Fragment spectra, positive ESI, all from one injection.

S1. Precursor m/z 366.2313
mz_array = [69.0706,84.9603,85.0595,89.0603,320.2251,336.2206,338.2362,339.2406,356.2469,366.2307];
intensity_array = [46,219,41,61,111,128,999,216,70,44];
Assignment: Low-mass fragments fit 89.0603 C4H9O2+. No confident formula. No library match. Observed at 34.6 min.

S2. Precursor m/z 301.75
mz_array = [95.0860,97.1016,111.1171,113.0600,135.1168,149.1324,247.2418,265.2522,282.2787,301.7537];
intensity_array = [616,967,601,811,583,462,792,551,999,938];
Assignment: Low-mass fragments fit 97.1016 C7H13+, 95.0860 C7H11+. No confident formula. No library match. Observed at 34.6 min.

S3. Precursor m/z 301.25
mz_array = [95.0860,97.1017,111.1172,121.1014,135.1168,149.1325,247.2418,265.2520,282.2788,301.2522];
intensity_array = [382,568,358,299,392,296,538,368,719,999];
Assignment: Low-mass fragments fit 149.1325 C11H17+, 135.1168 C10H15+, 121.1014 C9H13+, 111.1172 C8H15+, 97.1017 C7H13+, 95.0860 C7H11+. No confident formula. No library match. Observed at 34.6 min.

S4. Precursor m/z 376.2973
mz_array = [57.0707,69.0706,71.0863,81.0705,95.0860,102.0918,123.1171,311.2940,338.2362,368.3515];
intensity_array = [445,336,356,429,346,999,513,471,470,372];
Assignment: Low-mass fragments fit 123.1171 C9H15+, 102.0918 C5H12NO+, 95.0860 C7H11+, 81.0705 C6H9+, 71.0863 C5H11+, 69.0706 C5H9+. No confident formula. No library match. Observed at 34.6 min.

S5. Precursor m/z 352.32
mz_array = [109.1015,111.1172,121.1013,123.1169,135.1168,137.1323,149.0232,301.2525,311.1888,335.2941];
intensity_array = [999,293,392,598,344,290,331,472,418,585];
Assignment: Low-mass fragments fit 135.1168 C10H15+, 123.1169 C9H15+, 121.1013 C9H13+, 111.1172 C8H15+, 109.1015 C8H13+. No confident formula. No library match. Observed at 34.6 min.

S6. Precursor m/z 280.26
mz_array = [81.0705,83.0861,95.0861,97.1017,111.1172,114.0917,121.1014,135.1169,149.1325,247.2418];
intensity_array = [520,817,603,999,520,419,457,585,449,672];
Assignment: No confident formula. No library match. Observed at 34.6 min.

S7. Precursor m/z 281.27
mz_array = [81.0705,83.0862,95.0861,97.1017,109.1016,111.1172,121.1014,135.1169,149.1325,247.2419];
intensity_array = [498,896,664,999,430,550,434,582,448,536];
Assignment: Low-mass fragments fit 81.0705 C6H9+. No confident formula. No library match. Observed at 34.7 min.

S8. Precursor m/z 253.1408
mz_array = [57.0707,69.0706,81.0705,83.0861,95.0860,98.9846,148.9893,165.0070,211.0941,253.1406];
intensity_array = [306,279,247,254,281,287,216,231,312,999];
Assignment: Low-mass fragments fit 95.0860 C7H11+, 83.0861 C6H11+, 81.0705 C6H9+, 69.0706 C5H9+, 57.0707 C4H9+. No confident formula. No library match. Observed at 34.7 min.

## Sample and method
Sample origin: Theonella swinhoei
Acquired on: Q Exactive
Preparation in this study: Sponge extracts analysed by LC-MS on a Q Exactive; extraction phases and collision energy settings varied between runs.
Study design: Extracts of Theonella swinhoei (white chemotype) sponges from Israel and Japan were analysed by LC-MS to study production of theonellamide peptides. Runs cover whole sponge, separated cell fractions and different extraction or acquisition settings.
Study: Theonella swinhoei (white chemotype)
